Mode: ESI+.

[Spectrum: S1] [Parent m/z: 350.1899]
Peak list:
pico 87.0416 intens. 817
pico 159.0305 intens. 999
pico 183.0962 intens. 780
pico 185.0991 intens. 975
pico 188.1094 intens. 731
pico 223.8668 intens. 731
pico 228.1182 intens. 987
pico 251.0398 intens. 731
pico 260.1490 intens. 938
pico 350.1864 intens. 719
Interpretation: Ranked ion formulas (unconfirmed): C18H28N3O2S+, score 0.17. It comes off at 143 s.

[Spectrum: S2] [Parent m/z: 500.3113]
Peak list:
pico 174.1134 intens. 282 "C8H16NO3+"
pico 214.1238 intens. 173 "C14H16NO+"
pico 218.1394 intens. 792 "C10H20NO4+"
pico 262.1649 intens. 999 "C12H24NO5+"
pico 306.1897 intens. 979 "C14H28NO6+"
pico 350.2171 intens. 816 "C16H32NO7+"
pico 394.2415 intens. 318 "C18H36NO8+"
pico 482.2984 intens. 191 "C22H44NO10+ (loss of H2O)"
pico 486.2872 intens. 183 "C21H44NO11+ (loss of CH2)"
pico 500.3059 intens. 877 "C22H46NO11+ (precursor)"
Interpretation: Best ion formula, uncertain: C22H46NO11+. This ion alone may not settle the call. Confidence 0.66. It comes off at 160 s.

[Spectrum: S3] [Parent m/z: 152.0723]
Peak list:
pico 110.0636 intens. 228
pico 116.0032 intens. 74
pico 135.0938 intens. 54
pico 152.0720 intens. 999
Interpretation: Composition C8H10NO2+; not identified further. A better scan would help confirm this. It comes off at 51 s.

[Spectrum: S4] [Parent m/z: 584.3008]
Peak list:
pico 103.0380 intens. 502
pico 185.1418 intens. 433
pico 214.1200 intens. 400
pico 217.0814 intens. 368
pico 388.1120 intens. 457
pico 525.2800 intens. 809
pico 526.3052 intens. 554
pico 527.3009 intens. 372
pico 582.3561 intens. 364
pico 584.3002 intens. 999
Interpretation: Fragments with one fitting formula: 103.0380 C4H7O3+. Ranked ion formulas (unconfirmed): C29H47NO9P+, score 0.09. It comes off at 175 s.

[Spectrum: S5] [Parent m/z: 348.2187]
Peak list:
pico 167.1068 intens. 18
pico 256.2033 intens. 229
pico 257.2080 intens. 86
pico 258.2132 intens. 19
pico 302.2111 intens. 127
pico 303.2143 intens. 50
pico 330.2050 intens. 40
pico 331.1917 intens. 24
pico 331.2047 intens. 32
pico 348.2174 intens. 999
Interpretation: Precursor loses NH3 to 331.1917, CH2O2 to 302.2111. Ranked ion formulas (unconfirmed): C20H30NO4+, score 0.85. The first would be C20H29NO4 as [M+H]+. If C20H30NO4+: peaks explained: 331.1917 C20H27O4+, 330.2050 C20H28NO3+, 302.2111 C19H28NO2+, 167.1068 C10H15O2+. It comes off at 207 s.

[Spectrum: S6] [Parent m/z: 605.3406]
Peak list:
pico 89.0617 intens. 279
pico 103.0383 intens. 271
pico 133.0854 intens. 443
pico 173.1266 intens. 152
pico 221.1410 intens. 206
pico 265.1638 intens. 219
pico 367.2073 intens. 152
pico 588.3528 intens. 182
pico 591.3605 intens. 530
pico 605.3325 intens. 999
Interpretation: Fragments with one fitting formula: 103.0383 C4H7O3+. It comes off at 179 s.

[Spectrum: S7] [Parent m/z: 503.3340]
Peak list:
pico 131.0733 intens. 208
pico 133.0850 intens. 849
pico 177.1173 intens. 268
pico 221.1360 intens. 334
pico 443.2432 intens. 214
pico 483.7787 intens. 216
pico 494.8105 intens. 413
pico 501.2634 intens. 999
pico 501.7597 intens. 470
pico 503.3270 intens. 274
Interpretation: Unassigned. It comes off at 204 s.

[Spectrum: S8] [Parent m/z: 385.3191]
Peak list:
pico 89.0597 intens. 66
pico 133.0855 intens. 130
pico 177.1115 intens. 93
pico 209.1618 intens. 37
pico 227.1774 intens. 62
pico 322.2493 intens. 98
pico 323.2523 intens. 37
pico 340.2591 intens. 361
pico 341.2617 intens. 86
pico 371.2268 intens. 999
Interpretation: Precursor loses C2H7N to 340.2591. Fragments with one fitting formula: 89.0597 C4H9O2+. It comes off at 148 s.

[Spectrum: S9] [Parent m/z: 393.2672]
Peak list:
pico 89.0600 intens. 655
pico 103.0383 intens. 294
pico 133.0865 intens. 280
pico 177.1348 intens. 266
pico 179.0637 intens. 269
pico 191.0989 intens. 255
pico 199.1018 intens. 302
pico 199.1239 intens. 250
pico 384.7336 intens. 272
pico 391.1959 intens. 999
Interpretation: Fragments with one fitting formula: 103.0383 C4H7O3+, 89.0600 C4H9O2+. It comes off at 190 s.

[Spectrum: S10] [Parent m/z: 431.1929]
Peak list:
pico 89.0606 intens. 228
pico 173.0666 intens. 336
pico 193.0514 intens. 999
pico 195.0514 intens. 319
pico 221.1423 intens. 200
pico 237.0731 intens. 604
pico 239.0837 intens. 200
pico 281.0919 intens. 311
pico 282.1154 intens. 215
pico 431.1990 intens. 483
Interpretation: Best ion formula, uncertain: C20H31O10+. This ion alone may not settle the call. It comes off at 200 s.

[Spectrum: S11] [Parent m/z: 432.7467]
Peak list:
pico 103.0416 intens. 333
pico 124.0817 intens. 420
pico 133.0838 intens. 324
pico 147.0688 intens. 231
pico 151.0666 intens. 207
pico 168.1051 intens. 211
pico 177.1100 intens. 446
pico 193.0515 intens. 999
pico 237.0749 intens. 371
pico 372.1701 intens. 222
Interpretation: No confident match or formula. It comes off at 199 s.

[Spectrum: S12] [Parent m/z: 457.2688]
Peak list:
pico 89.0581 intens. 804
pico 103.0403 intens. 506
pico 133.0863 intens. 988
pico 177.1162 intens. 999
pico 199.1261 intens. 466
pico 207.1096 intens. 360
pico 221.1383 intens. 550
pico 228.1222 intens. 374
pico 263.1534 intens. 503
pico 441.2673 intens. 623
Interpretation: Fragments with one fitting formula: 89.0581 C4H9O2+. It comes off at 203 s.

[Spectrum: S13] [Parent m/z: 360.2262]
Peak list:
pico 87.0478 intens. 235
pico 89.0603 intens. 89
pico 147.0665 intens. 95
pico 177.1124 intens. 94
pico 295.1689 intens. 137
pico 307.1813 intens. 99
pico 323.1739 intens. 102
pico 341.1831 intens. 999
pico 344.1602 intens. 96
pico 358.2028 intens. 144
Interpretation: Fragments with one fitting formula: 89.0603 C4H9O2+. It comes off at 133 s.

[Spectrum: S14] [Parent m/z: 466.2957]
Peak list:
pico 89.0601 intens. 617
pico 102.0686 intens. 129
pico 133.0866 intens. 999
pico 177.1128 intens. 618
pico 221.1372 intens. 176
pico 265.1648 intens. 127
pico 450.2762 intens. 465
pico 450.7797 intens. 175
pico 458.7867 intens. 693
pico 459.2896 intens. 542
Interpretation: Fragments with one fitting formula: 89.0601 C4H9O2+. It comes off at 200 s.

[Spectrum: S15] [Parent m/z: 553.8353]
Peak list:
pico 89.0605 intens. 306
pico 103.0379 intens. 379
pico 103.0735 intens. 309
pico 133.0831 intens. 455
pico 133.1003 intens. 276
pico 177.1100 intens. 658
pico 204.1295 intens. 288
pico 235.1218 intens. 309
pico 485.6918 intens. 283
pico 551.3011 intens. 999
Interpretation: Fragments with one fitting formula: 103.0379 C4H7O3+, 89.0605 C4H9O2+. It comes off at 213 s.

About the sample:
Organism: Homo sapiens
Instrument: maXis
Preparation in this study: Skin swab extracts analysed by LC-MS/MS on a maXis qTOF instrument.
Study design: Skin swab extracts from human subjects, including lesions, were analysed by LC-MS/MS for untargeted metabolomics. Swabs were arranged on two plates, with blanks, pooled QCs, saline and lotion controls.
Material: skin swab extract
Study: skin swabs
MassIVE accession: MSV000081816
